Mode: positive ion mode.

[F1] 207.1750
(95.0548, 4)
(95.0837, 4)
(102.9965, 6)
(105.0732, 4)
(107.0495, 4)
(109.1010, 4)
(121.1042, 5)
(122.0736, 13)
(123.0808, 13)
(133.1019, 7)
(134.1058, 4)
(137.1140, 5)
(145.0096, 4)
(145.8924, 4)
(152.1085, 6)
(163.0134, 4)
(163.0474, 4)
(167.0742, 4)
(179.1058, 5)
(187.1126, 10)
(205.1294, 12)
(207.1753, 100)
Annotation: Tentative composition C14H23O+. It comes off at 303 s.

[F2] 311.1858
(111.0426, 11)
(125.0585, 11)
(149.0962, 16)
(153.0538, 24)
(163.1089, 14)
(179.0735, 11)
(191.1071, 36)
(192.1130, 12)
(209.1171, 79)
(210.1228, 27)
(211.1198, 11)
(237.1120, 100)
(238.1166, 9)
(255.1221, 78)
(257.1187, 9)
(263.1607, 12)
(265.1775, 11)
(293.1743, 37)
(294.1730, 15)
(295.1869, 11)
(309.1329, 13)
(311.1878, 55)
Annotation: Tentative composition C17H27O5+. This scan alone may not settle the call. It comes off at 342 s.
Fragment ions: m/z 149.0962 C10H13O+; m/z 153.0538 C8H9O3+; m/z 191.1071 C12H15O2+; m/z 209.1171 C12H17O3+; m/z 237.1120 C13H17O4+ loss of C4H10O; m/z 255.1221 C13H19O5+ loss of C4H8; m/z 293.1743 C17H25O4+ loss of H2O; m/z 311.1878 C17H27O5+ precursor

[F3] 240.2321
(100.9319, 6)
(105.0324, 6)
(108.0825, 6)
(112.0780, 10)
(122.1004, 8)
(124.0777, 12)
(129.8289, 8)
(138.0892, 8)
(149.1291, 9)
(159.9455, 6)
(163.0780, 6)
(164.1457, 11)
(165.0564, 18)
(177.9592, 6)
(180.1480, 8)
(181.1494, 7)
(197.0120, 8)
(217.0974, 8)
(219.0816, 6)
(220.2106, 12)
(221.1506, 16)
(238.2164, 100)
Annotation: Tentative composition C15H30NO+. It comes off at 372 s.

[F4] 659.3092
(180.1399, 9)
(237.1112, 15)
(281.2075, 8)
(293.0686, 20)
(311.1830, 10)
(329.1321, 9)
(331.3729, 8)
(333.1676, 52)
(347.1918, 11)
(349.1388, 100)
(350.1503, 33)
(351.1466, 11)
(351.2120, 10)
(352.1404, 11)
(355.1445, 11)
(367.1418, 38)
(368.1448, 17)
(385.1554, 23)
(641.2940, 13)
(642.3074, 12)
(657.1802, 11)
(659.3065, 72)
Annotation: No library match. Formula candidates: C37H47N4O3S2+ (score 0.15, explains 93%). It comes off at 378 s.

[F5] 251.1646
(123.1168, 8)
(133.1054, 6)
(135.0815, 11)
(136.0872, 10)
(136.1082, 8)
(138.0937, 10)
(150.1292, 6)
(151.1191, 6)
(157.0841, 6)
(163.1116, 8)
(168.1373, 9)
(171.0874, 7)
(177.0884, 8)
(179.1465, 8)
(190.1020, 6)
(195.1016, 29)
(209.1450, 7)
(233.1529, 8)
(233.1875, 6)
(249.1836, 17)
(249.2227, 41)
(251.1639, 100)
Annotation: C15H23O3+; most likely C15H22O3 as [M+H]+. No structure assigned. It comes off at 406 s.

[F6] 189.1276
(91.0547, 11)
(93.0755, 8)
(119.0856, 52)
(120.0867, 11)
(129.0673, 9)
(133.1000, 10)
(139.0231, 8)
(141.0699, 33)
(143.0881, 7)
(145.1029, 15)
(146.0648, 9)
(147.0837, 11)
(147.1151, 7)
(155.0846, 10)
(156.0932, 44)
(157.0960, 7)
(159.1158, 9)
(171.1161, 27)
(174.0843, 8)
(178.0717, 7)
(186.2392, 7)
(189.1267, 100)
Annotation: C13H17O+; most likely C13H16O as [M+H]+. No structure assigned. It comes off at 429 s.
Fragment ions: m/z 91.0547 C7H7+ loss of C6H10O; m/z 119.0856 C9H11+ loss of C4H6O; m/z 141.0699 C11H9+ loss of C2H8O; m/z 155.0846 C12H11+ loss of CH6O; m/z 159.1158 C12H15+ loss of CH2O; m/z 171.1161 C13H15+ loss of H2O; m/z 189.1267 C13H17O+ precursor

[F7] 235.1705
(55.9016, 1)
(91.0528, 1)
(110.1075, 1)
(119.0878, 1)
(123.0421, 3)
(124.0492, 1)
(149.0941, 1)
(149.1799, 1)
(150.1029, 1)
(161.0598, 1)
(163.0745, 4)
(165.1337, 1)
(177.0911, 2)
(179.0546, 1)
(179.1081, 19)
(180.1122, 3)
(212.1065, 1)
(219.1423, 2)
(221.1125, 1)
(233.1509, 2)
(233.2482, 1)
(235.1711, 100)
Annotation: C15H23O2+; most likely C15H22O2 as [M+H]+. No structure assigned. It comes off at 433 s.
Fragment ions: m/z 163.0745 C10H11O2+ loss of C5H12; m/z 177.0911 C11H13O2+ loss of C4H10; m/z 179.1081 C11H15O2+ loss of C4H8; m/z 235.1711 C15H23O2+ precursor

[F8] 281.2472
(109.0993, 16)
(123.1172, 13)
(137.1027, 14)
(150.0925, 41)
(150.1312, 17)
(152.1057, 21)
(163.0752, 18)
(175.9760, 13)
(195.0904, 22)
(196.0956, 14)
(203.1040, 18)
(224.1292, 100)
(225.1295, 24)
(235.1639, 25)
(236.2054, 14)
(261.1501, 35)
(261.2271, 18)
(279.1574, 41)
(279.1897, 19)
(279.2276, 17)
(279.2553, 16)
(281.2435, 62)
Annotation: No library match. Formula: undetermined. By mass alone: 123.1172 C9H15+. It comes off at 434 s.

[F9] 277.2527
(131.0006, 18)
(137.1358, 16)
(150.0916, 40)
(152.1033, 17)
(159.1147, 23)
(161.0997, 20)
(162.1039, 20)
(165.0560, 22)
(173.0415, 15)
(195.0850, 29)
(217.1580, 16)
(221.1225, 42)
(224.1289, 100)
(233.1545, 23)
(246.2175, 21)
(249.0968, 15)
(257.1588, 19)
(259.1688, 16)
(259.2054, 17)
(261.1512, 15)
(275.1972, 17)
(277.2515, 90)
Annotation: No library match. Formula: undetermined. It comes off at 434 s.

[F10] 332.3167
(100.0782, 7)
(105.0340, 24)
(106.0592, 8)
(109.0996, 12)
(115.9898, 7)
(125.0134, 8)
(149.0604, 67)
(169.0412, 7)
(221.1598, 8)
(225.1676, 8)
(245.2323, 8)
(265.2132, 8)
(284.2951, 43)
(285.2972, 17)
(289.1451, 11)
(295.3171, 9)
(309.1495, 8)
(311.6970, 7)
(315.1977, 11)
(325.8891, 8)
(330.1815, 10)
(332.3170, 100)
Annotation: Tentative composition C19H42NO3+. It comes off at 436 s.

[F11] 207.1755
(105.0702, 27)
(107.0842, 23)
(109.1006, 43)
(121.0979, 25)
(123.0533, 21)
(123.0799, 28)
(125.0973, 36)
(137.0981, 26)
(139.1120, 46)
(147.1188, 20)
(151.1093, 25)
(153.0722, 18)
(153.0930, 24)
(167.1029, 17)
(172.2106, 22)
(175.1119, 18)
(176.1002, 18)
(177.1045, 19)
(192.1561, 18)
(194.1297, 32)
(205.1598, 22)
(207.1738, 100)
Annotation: Tentative composition C14H23O+. It comes off at 445 s.

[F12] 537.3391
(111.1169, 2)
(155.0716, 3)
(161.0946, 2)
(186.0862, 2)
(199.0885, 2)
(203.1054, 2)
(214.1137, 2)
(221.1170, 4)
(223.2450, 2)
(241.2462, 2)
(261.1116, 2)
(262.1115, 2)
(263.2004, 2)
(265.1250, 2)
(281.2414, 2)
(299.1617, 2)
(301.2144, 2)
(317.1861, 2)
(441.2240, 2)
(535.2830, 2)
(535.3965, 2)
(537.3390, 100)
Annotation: Tentative composition C28H50NaO8+. It comes off at 453 s.
Fragment ions: m/z 111.1169 C8H15+; m/z 155.0716 C8H11O3+; m/z 161.0946 C9H14NaO+; m/z 265.1250 C18H17O2+; m/z 301.2144 C18H30NaO2+; m/z 537.3390 C28H50NaO8+ precursor
Ranked candidates for C28H50O8 [M+Na]+: CC(C)(C)CC(C)(C)c1ccc(OCCOCCOCCOCCOCCOCCOCCO)cc1: 0.38; not listed: 0.62

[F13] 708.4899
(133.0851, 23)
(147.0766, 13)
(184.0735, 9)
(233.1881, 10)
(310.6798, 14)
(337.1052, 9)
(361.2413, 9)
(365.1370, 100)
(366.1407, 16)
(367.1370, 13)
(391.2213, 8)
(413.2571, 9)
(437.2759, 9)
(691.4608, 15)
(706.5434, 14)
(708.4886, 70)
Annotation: Tentative composition C36H70NO12+. This spectrum alone may not be enough to confirm it. It comes off at 458 s.

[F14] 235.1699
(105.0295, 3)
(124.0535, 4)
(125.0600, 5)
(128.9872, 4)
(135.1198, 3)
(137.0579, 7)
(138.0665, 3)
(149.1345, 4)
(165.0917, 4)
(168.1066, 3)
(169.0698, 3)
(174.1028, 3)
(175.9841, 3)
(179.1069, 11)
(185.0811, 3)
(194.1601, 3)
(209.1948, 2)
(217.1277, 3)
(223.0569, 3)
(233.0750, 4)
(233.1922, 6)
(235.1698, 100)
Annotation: C15H23O2+; most likely C15H22O2 as [M+H]+. No structure assigned. It comes off at 459 s.

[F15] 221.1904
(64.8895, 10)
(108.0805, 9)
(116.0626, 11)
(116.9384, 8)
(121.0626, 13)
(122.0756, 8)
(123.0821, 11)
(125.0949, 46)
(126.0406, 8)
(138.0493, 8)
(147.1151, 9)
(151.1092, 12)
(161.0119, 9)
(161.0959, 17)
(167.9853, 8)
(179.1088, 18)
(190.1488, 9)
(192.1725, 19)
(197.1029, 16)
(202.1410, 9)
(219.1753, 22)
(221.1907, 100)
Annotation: Tentative composition C15H25O+. It comes off at 471 s.

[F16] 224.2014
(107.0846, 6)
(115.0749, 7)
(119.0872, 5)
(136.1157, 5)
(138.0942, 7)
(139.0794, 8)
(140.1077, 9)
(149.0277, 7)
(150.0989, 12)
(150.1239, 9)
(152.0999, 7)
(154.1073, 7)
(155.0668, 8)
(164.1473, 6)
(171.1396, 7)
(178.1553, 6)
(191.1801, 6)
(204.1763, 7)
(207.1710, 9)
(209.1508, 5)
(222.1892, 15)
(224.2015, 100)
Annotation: Tentative composition C14H26NO+. It comes off at 475 s.

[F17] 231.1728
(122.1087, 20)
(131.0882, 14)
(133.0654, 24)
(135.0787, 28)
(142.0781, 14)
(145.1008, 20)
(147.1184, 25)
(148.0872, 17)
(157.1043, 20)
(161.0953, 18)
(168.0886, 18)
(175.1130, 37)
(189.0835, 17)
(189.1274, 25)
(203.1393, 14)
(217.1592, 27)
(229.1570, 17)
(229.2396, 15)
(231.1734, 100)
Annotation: Tentative composition C14H24NaO+. Another ion of the same compound would help confirm this. It comes off at 480 s.

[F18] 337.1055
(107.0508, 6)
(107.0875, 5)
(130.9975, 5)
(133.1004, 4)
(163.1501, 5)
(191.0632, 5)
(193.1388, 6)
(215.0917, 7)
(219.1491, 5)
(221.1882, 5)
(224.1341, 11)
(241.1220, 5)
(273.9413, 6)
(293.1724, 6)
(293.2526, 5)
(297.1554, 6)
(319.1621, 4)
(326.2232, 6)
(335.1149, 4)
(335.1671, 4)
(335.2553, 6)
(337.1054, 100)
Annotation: Tentative composition C20H17O5+. May be an in-source fragment. It comes off at 483 s.

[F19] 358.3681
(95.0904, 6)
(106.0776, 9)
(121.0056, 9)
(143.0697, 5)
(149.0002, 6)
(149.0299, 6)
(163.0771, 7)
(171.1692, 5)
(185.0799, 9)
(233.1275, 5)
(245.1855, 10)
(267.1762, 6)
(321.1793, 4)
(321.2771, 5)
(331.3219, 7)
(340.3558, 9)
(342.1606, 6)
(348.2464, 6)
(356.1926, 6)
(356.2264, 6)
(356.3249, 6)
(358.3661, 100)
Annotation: Ion formula C22H48NO2+; adduct and structure open. This scan alone may not settle the call. It comes off at 493 s.

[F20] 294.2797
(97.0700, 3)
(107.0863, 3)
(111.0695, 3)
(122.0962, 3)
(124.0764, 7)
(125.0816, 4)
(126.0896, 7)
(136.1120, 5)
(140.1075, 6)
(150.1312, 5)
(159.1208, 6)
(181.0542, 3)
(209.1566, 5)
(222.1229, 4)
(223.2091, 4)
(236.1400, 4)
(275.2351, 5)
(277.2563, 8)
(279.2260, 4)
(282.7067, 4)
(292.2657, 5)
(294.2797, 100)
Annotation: Tentative composition C19H36NO+. This scan alone may not settle the call. It comes off at 496 s.

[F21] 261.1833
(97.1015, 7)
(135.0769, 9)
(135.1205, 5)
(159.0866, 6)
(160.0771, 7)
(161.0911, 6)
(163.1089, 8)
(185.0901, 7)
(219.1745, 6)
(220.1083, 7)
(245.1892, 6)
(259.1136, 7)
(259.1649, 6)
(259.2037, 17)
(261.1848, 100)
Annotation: Tentative composition C15H26NaO2+. Another ion of the same compound would help confirm this. It comes off at 509 s.

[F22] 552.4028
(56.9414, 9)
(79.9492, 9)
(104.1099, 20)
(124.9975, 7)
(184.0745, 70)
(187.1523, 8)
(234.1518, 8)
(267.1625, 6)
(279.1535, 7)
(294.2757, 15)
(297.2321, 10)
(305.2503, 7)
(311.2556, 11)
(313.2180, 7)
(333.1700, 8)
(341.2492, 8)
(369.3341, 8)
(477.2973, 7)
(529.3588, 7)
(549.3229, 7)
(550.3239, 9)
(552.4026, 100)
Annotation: C28H59NO7P+; most likely C28H58NO7P as [M+H]+. No structure assigned. It comes off at 512 s.

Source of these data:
Species: Tunicata
Mass spectrometer: Bruker Maxis qTOF
Preparation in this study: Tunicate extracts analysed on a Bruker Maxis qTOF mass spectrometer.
Material: tunicate extract
Setting: South Africa marine collection
Method: Bruker Maxis qTOF
Project: South African Tunicate Collection
Keywords: Tunicates
